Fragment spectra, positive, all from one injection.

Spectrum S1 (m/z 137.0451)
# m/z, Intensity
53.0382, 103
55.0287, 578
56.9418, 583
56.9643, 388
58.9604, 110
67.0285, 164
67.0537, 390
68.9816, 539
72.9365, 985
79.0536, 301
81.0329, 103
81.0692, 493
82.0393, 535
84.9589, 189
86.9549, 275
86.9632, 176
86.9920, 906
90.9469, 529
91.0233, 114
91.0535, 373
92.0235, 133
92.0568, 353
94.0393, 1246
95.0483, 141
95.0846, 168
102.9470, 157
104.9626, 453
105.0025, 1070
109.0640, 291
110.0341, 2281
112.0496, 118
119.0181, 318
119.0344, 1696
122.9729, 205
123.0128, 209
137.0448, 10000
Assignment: C5H5N4O+; most likely C5H4N4O as [M+H]+. No structure assigned. Retention time: 4.2 min.

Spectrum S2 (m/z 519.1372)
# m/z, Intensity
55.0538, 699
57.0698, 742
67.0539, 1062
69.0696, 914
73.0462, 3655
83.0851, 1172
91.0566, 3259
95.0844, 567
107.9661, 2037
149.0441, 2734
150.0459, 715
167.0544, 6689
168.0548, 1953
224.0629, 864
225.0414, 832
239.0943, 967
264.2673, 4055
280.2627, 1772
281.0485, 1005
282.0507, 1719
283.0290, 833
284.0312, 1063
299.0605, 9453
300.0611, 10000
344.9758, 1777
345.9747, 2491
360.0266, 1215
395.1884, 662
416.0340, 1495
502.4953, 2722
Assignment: Fragments with one fitting formula: 95.0844 C7H11+, 83.0851 C6H11+, 69.0696 C5H9+, 67.0539 C5H7+, 57.0698 C4H9+, 55.0538 C4H7+. Retention time: 4.1 min.

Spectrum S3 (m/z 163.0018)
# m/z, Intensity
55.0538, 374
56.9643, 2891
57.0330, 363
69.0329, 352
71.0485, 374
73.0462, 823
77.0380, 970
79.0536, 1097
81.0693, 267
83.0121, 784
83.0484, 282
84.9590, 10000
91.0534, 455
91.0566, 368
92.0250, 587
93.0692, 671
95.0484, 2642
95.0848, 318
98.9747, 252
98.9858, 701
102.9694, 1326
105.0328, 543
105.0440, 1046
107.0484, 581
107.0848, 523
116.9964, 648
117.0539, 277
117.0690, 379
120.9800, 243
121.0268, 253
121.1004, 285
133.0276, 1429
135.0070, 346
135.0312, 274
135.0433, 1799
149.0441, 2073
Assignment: Probably not a sample metabolite as such: calcium adduct ion, CaC2H7N2O4+. Estimated probability 0.62. Retention time: 4.2 min.

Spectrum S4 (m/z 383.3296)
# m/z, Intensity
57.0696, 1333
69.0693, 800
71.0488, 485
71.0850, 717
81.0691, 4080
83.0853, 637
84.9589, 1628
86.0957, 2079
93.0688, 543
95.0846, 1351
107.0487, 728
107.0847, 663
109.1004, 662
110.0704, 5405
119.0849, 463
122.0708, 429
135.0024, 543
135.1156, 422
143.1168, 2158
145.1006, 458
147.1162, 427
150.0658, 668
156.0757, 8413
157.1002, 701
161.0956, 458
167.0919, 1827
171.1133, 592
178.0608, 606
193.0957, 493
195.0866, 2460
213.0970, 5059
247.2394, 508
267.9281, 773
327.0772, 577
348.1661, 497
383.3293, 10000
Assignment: Fragments with one fitting formula: 167.0919 C7H11N4O+, 157.1002 C12H13+, 156.0757 C6H10N3O2+, 147.1162 C11H15+, 145.1006 C11H13+, 143.1168 C7H15N2O+, 135.1156 C10H15+, 122.0708 C6H8N3+, 119.0849 C9H11+, 110.0704 C5H8N3+, 109.1004 C8H13+, 107.0847 C8H11+, 107.0487 C7H7O+, 95.0846 C7H11+, 93.0688 C7H9+, 86.0957 C5H12N+, 83.0853 C6H11+, 81.0691 C6H9+, 71.0850 C5H11+, 71.0488 C4H7O+, 69.0693 C5H9+, 57.0696 C4H9+. Retention time: 4.1 min.

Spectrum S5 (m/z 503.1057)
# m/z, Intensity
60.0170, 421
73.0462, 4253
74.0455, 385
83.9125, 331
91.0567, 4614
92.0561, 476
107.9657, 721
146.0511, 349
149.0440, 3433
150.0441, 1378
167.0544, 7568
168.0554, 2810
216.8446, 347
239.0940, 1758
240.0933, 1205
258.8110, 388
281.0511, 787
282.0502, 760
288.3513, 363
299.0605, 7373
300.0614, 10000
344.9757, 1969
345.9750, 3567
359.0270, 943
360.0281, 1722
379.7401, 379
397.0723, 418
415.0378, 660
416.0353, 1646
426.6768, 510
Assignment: Reads as siloxane background ion. Estimated probability 0.95. Retention time: 4.2 min.

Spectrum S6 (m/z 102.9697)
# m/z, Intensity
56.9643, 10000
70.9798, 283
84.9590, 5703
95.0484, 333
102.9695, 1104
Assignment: Probably not a sample metabolite as such: calcium adduct ion, CaCH3O3+. Estimated probability 0.91. Retention time: 4.2 min.

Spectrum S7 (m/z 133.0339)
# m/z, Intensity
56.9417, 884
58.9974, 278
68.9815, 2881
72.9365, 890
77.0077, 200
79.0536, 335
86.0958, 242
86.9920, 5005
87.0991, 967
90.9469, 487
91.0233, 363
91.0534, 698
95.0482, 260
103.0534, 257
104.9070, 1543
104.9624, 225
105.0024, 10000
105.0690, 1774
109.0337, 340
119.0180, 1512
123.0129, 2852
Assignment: Probably not a sample metabolite as such: magnesium adduct ion, MgC3H9O4+. Estimated probability 0.97. Retention time: 4.1 min.

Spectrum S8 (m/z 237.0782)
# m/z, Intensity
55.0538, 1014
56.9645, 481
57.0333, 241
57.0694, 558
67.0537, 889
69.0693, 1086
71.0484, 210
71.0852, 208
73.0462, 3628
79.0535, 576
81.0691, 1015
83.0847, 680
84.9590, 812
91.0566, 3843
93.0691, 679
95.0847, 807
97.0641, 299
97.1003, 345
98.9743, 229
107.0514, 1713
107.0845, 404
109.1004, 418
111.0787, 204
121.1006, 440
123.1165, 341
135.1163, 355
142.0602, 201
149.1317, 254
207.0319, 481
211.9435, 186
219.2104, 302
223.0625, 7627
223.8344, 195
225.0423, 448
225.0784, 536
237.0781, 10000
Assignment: Reads as siloxane background ion. Estimated probability 0.95. Retention time: 4.2 min.

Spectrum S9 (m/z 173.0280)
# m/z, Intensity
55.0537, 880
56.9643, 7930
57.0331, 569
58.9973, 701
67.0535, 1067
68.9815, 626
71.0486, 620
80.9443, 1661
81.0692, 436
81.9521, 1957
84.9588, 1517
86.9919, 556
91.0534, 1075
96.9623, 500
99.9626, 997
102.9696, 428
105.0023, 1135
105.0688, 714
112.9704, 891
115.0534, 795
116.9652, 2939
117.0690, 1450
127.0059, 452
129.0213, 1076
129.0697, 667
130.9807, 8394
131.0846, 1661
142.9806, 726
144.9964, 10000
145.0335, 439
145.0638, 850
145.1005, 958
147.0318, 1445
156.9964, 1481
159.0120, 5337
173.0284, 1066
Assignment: Reads as inorganic or metal-containing ion. This scan alone may not settle the call. Estimated probability 0.78. Retention time: 4.2 min.

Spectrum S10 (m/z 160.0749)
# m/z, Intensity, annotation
51.9397, 797, 
55.0177, 379, C3H3O+
55.9339, 504, 
56.0493, 556, C3H6N+
56.9645, 860, 
58.0648, 612, 
61.0104, 400, 
67.0411, 520, 
67.0537, 305, 
69.0691, 417, 
70.0647, 715, 
72.0802, 1342, 
86.0593, 500, 
91.0535, 995, C7H7+ loss of C3H3NO
95.0485, 436, C6H7O+ loss of C4H3N
100.0750, 525, 
105.0691, 1274, C8H9+ loss of C2HNO
106.0035, 370, 
114.0905, 2253, 
114.1270, 351, 
115.0535, 3159, C9H7+ loss of CH3NO
117.0565, 3904, C8H7N+•
118.0643, 9272, C8H8N+ loss of C2H2O
130.0642, 3364, C9H8N+ loss of CH2O
130.9814, 373, 
131.0721, 1381, C9H9N+•
131.9809, 887, 
132.0189, 490, 
132.0799, 5781, C9H10N+ loss of CO
133.0640, 610, C9H9O+ loss of HCN
142.0640, 774, C10H8N+ loss of H2O
142.0855, 660, 
145.9982, 326, 
160.0748, 10000, C10H10NO+ (precursor)
Assignment: Likely Indole-3-acetaldehyde, O=CCc1c[nH]c2ccccc12 or a close isomer (C10H9NO, [M+H]+). Likely class: Indoles and derivatives. Estimated probability 0.74. Retention time: 4.1 min.
Candidates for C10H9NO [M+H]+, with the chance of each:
  39% Indole-3-acetaldehyde, O=CCc1c[nH]c2ccccc12
  61% other

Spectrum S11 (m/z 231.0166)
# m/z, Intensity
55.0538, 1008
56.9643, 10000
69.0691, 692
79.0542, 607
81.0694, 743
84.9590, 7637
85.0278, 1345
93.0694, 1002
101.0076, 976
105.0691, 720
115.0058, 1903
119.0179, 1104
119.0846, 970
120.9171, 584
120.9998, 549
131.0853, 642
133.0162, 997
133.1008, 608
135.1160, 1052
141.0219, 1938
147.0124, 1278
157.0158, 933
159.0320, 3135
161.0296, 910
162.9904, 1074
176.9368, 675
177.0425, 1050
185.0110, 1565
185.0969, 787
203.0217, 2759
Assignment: Neutral losses: CO to 203.0217, CH2O2 to 185.0110, C6H10O4 to 84.9590. Fragments with one fitting formula: 85.0278 C4H5O2+, 79.0542 C6H7+, 55.0538 C4H7+. Retention time: 4.2 min.

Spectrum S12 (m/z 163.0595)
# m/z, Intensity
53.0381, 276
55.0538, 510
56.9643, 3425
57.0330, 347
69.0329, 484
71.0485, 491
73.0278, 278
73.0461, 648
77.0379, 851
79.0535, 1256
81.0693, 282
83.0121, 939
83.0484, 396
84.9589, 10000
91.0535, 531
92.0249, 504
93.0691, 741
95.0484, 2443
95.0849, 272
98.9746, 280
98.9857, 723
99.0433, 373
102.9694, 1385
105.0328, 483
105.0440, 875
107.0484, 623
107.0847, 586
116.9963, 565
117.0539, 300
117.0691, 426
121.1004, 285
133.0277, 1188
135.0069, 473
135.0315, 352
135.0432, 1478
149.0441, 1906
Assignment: Tentative composition C6H11O5+. Much of the strong signal is not assigned to this ion. Retention time: 4.1 min.

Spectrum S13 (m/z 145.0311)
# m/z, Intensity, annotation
53.0381, 2664, C4H5+ loss of C2H4O2S
55.0174, 3181, C3H3O+ loss of C3H6OS
55.0538, 488, C4H7+ loss of C2H2O2S
56.9643, 5386, 
57.0330, 1476, C3H5O+ loss of C3H4OS
58.9945, 291, 
65.0381, 760, C5H5+ loss of CH4O2S
69.0329, 489, C4H5O+ loss of C2H4OS
71.0122, 722, C3H3O2+ loss of C3H6S
71.0485, 3477, C4H7O+ loss of C2H2OS
73.0100, 7886, C3H5S+ loss of C3H4O2
80.9443, 298, 
81.0328, 1110, C5H5O+ loss of CH4OS
83.0120, 2761, C4H3O2+ loss of C2H6S
84.9589, 10000, 
85.0099, 216, 
85.0276, 1096, C4H5O2+ loss of C2H4S
88.0749, 367, 
91.0534, 493, 
98.9744, 229, 
98.9858, 823, 
99.0432, 6143, C5H7O2+ loss of CH2S
101.0224, 534, 
102.9694, 1458, 
105.0690, 488, 
115.0534, 620, 
116.9653, 470, 
116.9962, 798, 
117.0690, 805, 
127.0380, 890, 
130.0765, 302, 
130.9809, 1527, 
135.0066, 487, 
Assignment: Tentative composition C6H9O2S+. This ion alone may not settle the call. Estimated probability 0.82. Retention time: 4.2 min.

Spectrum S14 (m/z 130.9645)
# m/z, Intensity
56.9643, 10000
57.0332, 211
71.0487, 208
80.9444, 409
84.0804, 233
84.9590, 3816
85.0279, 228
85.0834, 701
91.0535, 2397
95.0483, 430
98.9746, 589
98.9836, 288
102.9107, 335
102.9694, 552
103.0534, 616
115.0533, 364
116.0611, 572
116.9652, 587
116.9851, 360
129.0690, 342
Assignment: Probably not a sample metabolite as such: calcium adduct ion, CaC2H3O4+. This scan alone may not settle the call. Estimated probability 0.83. Retention time: 4.3 min.

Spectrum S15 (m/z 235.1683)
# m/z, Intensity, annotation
55.0537, 548, C4H7+
56.0492, 478, 
56.9642, 1209, 
57.0694, 8828, C4H9+
60.0441, 287, 
63.9375, 283, 
67.0535, 1077, C5H7+
69.0695, 373, C5H9+
79.0536, 379, C6H7+
81.0693, 1199, C6H9+
83.0849, 322, 
84.9589, 1920, 
86.0957, 518, 
91.0537, 635, C7H7+
93.0690, 724, C7H9+
95.0849, 1149, C7H11+
98.9753, 338, 
102.0542, 588, 
102.9696, 396, 
105.0695, 356, C8H9+
107.0845, 504, C8H11+
109.1000, 576, C8H13+
119.0843, 370, C9H11+
121.0998, 670, C9H13+
123.0434, 541, C7H7O2+
133.1008, 415, C10H13+
147.1157, 427, C11H15+ loss of C4H8O2
159.1980, 277, 
170.9949, 456, 
179.1058, 4319, C11H15O2+ loss of C4H8
189.0060, 1106, 
207.0170, 594, 
227.0233, 312, 
235.1683, 10000, C15H23O2+ (precursor)
Assignment: Tentatively 3,5-Ditert-butyl-4-hydroxybenzaldehyde, CC(C)(C)c1cc(C=O)cc(C(C)(C)C)c1O or a related isomer (C15H22O2, [M+H]+). Estimated probability 0.53. Retention time: 4.2 min.
Candidates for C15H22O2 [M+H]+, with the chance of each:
  18% 3,5-Ditert-butyl-4-hydroxybenzaldehyde, CC(C)(C)c1cc(C=O)cc(C(C)(C)C)c1O
  12% 3,5-Di-tert-butylsalicylaldehyde, CC(C)(C)c1cc(C=O)c(O)c(C(C)(C)C)c1
  70% other

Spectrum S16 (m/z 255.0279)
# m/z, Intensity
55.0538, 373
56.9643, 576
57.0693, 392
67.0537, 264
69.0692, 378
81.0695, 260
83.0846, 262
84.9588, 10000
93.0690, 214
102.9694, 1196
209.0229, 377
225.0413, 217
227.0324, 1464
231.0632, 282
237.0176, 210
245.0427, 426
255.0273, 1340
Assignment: Probably not a sample metabolite as such: calcium adduct ion, CaC8H11N2O5+. Estimated probability 0.51. Retention time: 4.1 min.

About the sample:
Organism or sample type: Homo sapiens
Mass spectrometer: Orbitrap Fusion Lumos
Material: plasma (NIST RM 8231 suite)
Extract: cold ethanol protein precipitation
Method: C18 HSS T3, positive mode
Group: suite 3 material B
Data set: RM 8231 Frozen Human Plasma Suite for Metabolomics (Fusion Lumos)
